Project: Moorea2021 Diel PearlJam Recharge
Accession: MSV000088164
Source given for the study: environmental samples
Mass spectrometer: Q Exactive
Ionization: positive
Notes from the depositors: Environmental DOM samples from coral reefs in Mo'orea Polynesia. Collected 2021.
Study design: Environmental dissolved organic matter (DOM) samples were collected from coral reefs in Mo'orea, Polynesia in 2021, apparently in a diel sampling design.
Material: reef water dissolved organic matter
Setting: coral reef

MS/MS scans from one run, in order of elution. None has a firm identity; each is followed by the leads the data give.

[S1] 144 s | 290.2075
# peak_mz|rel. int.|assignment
100.0758|1000|C5H10NO+
101.0599|16|
111.0442|32|
114.0914|50|C6H12NO+
118.0863|21|
128.0707|113|C6H10NO2+
164.1071|11|
192.1020|52|
200.1282|39|
210.1125|49|
227.1395|37|
228.1233|212|
245.1499|412|C11H21N2O4+ loss of C2H7N
-> Tentative composition C13H28N3O4+. (p = 0.55)

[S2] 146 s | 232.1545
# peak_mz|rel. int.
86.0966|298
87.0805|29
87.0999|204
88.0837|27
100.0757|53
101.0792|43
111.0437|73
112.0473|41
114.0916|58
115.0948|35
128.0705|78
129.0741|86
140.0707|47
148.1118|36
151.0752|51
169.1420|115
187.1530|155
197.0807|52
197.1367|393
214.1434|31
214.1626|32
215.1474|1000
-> Tentative composition C11H22NO4+.

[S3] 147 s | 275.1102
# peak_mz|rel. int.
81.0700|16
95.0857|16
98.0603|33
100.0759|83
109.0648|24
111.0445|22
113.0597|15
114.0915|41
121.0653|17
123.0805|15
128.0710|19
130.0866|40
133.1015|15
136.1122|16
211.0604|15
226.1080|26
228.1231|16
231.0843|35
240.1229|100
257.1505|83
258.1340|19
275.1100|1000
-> Composition C10H20NaO7+; not identified further. This ion alone may not settle the call.

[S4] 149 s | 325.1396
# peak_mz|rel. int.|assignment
95.0491|55|C6H7O+
124.0758|108|C7H10NO+
166.0861|56|C9H12NO2+
168.1019|57|C9H14NO2+
218.1176|77|C13H16NO2+
219.1497|59|C13H19N2O+
237.0871|59|C11H13N2O4+ loss of C4H8O2
244.0973|79|C14H14NO3+ loss of CH7NO3
261.1235|114|C14H17N2O3+ loss of CH2O2 + H2O
262.1068|122|C14H16NO4+ loss of CH5NO2
263.1402|68|C14H19N2O3+ loss of CH2O3
265.1181|67|C13H17N2O4+ loss of C2H4O2
279.1331|173|
280.1203|103|
281.1493|78|C14H21N2O4+ loss of CO2
289.1171|164|
290.1017|119|C15H16NO5+ loss of H2O + NH3
307.0920|128|
307.1288|547|C15H19N2O5+ loss of H2O
307.1652|70|
308.1144|190|
325.1399|1000|precursor
-> Ion C15H21N2O6+, likely [M+H]+ of C15H20N2O6; structure open. (p = 0.85)

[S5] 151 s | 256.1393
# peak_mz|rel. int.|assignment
87.0442|14|
89.0597|1000|C4H9O2+
107.0702|14|
133.0858|749|C6H13O3+
151.0964|68|C6H15O4+
177.1121|99|C8H17O4+ loss of CH5NO3
195.1226|50|C8H19O5+ loss of CH3NO2
239.1488|803|
-> Ion C9H22NO7+, likely [M+NH4]+ of C9H18O7; structure open. (p = 0.78).
Structure candidates for C9H18O7 [M+NH4]+, most likely first: O=C(O)OCCOCCOCCOCCO: 0.47 | not listed: 0.53

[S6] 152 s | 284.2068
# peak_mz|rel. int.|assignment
87.0442|20|
89.0599|565|C4H9O2+
103.0391|85|C4H7O3+
107.0704|15|
133.0860|548|C6H13O3+
151.0966|54|C6H15O4+
177.1124|78|
195.1231|38|
239.1492|1000|C10H23O6+ loss of C2H7N
266.1023|21|
266.1395|11|
266.1749|52|
-> Tentatively 3,6,9,12,15-Pentaoxaheptadecan-1-ol, CCOCCOCCOCCOCCOCCO (C12H26O6, [M+NH4]+). Likely class: Organooxygen compounds. (p = 0.54).
Structure candidates for C12H26O6 [M+NH4]+, most likely first: 3,6,9,12,15-Pentaoxaheptadecan-1-ol, CCOCCOCCOCCOCCOCCO: 0.54 | not listed: 0.46

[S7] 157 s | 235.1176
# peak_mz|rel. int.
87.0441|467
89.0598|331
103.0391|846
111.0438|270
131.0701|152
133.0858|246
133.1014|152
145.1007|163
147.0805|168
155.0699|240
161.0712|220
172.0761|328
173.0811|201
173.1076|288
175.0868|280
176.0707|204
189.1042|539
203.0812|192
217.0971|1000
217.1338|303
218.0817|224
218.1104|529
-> Tentative composition C10H19O6+. A better scan would help confirm this.

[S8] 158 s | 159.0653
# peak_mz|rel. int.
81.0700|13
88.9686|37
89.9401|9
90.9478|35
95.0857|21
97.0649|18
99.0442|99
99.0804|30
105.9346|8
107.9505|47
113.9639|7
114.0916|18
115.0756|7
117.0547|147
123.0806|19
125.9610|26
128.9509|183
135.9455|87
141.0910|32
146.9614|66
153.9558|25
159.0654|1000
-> Ion C7H11O4+, likely [M+H]+ of C7H10O4; structure open.
